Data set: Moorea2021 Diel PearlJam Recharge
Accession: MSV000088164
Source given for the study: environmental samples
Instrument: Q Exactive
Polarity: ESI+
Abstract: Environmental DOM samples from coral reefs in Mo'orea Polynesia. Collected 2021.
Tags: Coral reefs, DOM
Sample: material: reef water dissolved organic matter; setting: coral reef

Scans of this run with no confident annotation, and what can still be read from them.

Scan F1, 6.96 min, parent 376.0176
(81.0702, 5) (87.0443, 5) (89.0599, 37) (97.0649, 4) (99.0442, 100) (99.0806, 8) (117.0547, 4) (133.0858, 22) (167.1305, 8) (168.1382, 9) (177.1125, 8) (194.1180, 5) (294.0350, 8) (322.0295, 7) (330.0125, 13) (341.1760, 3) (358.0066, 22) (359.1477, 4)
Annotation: Precursor loses H2O to 358.0066, CH2O2 to 330.0125. Low-mass fragments fit 168.1382 C10H18NO+, 133.0858 C6H13O3+, 99.0806 C6H11O+, 99.0442 C5H7O2+, 89.0599 C4H9O2+. Commonly read as 133.0858 (polyethylene glycol unit), 89.0599 (polyethylene glycol unit), though other structures fit. Candidate ion formulas, none certain: C15H16Cl2NO4S+ (score 0.16, explains 78%).

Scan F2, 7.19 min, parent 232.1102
(81.0701, 8)(C6H9+ loss of C5H10ClNO2) (95.0858, 11)(C7H11+ loss of C4H8ClNO2) (105.0467, 9)(C5H10Cl+ loss of C6H9NO2) (105.0697, 6)(C8H9+ loss of C3H10ClNO2) (119.0856, 8)(C9H11+ loss of C2H8ClNO2) (122.0732, 14)(C5H13ClN+ loss of C6H6O2) (137.0965, 6)(C9H13O+ loss of C2H6ClNO) (137.1325, 7)(C10H17+ loss of CH2ClNO2) (155.1076, 8)(C9H15O2+ loss of C2H4ClN) (161.1324, 10) (170.1541, 9) (172.1606, 10) (179.1428, 12) (200.1546, 21) (204.1154, 100)(C10H19ClNO+ loss of CO) (208.9541, 8) (215.1274, 8) (232.1096, 28)(precursor)
Annotation: Best ion formula, uncertain: C11H19ClNO2+.

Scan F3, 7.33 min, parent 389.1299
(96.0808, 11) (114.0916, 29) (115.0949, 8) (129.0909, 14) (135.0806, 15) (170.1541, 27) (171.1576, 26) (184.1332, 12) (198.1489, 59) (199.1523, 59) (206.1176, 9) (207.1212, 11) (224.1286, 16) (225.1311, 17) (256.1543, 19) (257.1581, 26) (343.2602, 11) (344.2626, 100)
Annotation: Low-mass fragments fit 170.1541 C10H20NO+, 135.0806 C9H11O+, 129.0909 C7H13O2+, 114.0916 C6H12NO+, 96.0808 C6H10N+.

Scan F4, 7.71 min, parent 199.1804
(81.0701, 5)(C6H9+ loss of C5H14N2O) (83.0494, 6)(C5H7O+ loss of C6H16N2) (83.0857, 12)(C6H11+ loss of C5H12N2O) (93.0699, 4)(C7H9+ loss of C4H14N2O) (100.0757, 74)(C5H10NO+ loss of C6H13N) (106.9919, 5) (107.0857, 6)(C8H11+ loss of C3H12N2O) (109.1013, 14)(C8H13+ loss of C3H10N2O) (111.0441, 9) (117.1023, 7)(C5H13N2O+ loss of C6H10) (121.1011, 13)(C9H13+ loss of C2H10N2O) (125.0025, 5) (139.0390, 30) (141.1382, 7)(C8H17N2+ loss of C3H6O) (157.1012, 6) (158.0024, 4) (170.1781, 10) (199.1806, 100)(precursor)
Annotation: Ion C11H23N2O+, likely [M+H]+ of C11H22N2O; structure open.

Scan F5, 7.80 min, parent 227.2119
(81.0703, 4) (83.0859, 4)(C6H11+ loss of C7H16N2O) (90.9768, 8) (93.0700, 4)(C7H9+ loss of C6H18N2O) (95.0856, 4) (100.1122, 100)(C6H14N+ loss of C7H13NO) (107.0857, 5)(C8H11+ loss of C5H16N2O) (121.1013, 4) (123.0804, 3) (125.0962, 10)(C8H13O+ loss of C5H14N2) (135.1169, 3) (163.1489, 3) (167.1071, 3) (182.1540, 3) (191.1435, 6) (209.1671, 29) (210.1853, 6)(C13H24NO+ loss of NH3) (227.2106, 12)(precursor)
Annotation: Ion C13H27N2O+, likely [M+H]+ of C13H26N2O; structure open.

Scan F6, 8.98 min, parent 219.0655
(79.0015, 3) (82.9452, 17) (90.9766, 3) (95.0857, 4) (119.0856, 5)(C9H11+ loss of C3O4) (131.0855, 5)(C10H11+ loss of C2O4) (145.1013, 4) (151.0756, 100) (159.0807, 4) (159.1169, 7) (161.0960, 3) (161.1328, 4) (163.0755, 5)(C10H11O2+ loss of C2O2) (173.1327, 7) (177.1283, 3) (201.0916, 3) (201.1283, 14) (219.0656, 18)(precursor)
Annotation: Best ion formula, uncertain: C12H11O4+.

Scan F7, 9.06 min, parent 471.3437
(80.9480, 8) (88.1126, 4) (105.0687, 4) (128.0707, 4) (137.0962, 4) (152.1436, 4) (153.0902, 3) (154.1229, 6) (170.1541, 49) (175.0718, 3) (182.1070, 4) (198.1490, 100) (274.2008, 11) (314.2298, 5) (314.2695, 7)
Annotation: Candidate ion formulas, none certain: C25H47N2O6+ (score 0.62, explains 77%). Assuming C25H47N2O6+: fragment formulas: 314.2695 C18H36NO3+, 274.2008 C14H28NO4+, 198.1490 C11H20NO2+, 170.1541 C10H20NO+, 154.1229 C9H16NO+, 152.1436 C10H18N+, 88.1126 C5H14N+.

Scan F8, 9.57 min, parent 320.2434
(81.0701, 6)(C6H9+) (83.0857, 3) (85.0648, 3) (95.0856, 5)(C7H11+) (109.1013, 26)(C8H13+) (111.0441, 5)(C6H7O2+) (113.0598, 28)(C6H9O2+) (115.0755, 30)(C6H11O2+) (123.1168, 4) (129.0550, 4) (131.1067, 13)(C7H15O2+ loss of C9H19NO3) (137.0963, 3) (143.0704, 4) (155.1067, 6)(C9H15O2+ loss of C7H19NO3) (161.0811, 3) (173.1175, 10)(C9H17O3+ loss of C7H17NO2) (213.1487, 100) (227.1643, 29)(C13H23O3+ loss of C3H11NO2)
Annotation: Best ion formula, uncertain: C16H34NO5+. This ion alone may not settle the call.
